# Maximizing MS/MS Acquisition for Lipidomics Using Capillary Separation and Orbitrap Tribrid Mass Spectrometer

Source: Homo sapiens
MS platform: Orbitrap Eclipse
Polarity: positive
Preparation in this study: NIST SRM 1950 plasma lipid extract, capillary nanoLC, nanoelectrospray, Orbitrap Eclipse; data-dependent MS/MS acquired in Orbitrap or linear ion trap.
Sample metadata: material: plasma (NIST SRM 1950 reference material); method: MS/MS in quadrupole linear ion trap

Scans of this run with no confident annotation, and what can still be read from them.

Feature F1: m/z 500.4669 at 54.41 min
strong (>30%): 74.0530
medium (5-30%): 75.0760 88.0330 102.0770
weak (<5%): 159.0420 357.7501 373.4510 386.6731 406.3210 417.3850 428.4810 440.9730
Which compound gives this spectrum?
Ion formula probably C30H62NO4+. A better scan would help confirm this. Some main peaks are unassigned, so the spectrum may be mixed.

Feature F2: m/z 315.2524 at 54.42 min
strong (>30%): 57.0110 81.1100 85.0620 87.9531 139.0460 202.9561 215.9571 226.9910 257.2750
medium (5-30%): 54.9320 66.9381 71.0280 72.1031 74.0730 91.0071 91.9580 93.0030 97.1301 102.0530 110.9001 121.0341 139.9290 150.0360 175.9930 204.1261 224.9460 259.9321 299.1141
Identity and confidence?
Ion formula probably C18H35O4+. A better scan would help confirm this. Some main peaks are unassigned, so the spectrum may be mixed.

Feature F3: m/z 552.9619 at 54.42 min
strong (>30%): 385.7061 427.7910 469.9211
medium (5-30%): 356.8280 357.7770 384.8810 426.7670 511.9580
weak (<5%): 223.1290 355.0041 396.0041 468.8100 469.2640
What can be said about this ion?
Reads as inorganic or metal-containing ion.

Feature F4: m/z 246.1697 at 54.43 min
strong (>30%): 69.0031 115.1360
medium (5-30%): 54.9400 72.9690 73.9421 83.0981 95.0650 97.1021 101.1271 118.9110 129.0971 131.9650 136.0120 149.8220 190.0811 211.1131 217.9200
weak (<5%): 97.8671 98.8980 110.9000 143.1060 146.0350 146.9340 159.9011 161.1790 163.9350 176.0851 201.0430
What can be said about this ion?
Ion formula probably C12H24NO4+.

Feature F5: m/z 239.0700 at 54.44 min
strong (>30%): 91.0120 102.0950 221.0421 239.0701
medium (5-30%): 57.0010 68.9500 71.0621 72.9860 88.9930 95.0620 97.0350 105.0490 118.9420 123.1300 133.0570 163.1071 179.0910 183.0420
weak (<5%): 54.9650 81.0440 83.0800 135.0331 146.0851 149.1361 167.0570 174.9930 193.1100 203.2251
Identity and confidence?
Not annotated.

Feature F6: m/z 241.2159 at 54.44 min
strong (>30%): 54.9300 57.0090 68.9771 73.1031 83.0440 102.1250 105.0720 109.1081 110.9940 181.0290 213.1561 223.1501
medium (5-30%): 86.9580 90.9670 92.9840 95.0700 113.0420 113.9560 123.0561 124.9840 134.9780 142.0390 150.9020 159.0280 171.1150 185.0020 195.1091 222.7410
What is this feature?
Unassigned.

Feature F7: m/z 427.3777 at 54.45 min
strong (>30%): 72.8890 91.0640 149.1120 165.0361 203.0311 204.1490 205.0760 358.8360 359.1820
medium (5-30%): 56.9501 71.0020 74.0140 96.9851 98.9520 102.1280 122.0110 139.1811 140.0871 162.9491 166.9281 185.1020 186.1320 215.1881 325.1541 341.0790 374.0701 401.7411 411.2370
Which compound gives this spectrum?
The ion is C26H51O4+. A better scan would help confirm this. Some main peaks are unassigned, so the spectrum may be mixed.

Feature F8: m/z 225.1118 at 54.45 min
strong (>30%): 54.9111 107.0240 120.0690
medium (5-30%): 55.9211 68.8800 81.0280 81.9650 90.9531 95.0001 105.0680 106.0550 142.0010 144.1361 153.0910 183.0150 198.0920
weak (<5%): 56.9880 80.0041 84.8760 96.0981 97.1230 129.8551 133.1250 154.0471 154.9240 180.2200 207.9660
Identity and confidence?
The ion is C12H17O4+. A better scan would help confirm this. Some main peaks are unassigned, so the spectrum may be mixed.

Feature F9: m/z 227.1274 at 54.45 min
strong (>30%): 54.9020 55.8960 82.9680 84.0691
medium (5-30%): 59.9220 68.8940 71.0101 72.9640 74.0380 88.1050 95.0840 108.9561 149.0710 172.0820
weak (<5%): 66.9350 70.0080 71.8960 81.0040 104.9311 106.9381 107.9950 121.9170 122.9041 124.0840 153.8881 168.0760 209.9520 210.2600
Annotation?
Ion formula probably C12H19O4+. A better scan would help confirm this. Some main peaks are unassigned, so the spectrum may be mixed.

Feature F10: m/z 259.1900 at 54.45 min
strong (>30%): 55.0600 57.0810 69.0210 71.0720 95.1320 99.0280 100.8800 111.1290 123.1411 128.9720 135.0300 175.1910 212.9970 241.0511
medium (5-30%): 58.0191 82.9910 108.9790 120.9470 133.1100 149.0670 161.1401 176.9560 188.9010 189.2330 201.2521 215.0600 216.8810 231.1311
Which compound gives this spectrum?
Not annotated.

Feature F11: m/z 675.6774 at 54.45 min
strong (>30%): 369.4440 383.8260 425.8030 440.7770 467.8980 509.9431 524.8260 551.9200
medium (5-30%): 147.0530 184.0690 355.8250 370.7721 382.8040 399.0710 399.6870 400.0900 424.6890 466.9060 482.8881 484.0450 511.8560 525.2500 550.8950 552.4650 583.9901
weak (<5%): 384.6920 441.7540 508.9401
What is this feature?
Reads as inorganic or metal-containing ion.

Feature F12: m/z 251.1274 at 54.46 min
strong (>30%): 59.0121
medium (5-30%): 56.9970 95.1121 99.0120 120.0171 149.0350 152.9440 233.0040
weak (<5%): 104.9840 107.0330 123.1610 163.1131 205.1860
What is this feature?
Ion formula probably C14H19O4+.
Assigned peaks: 56.9970 = C2HO2+; 59.0121 = C2H3O2+

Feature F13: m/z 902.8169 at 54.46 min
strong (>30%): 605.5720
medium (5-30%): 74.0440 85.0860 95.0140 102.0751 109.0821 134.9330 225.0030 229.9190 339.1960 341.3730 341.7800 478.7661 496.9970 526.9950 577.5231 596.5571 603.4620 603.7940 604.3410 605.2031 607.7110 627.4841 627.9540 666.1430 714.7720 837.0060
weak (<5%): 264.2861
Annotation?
The ion is C57H108NO6+.

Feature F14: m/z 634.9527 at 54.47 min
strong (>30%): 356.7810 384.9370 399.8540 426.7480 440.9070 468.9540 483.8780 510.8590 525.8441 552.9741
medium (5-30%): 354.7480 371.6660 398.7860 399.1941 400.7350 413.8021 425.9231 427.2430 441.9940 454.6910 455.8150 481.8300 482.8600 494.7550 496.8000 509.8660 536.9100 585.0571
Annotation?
Reads as inorganic or metal-containing ion.

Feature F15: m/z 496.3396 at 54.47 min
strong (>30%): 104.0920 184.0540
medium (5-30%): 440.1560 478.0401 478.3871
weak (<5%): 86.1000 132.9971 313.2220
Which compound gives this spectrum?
Ion formula probably C24H51NO7P+. A better scan would help confirm this.
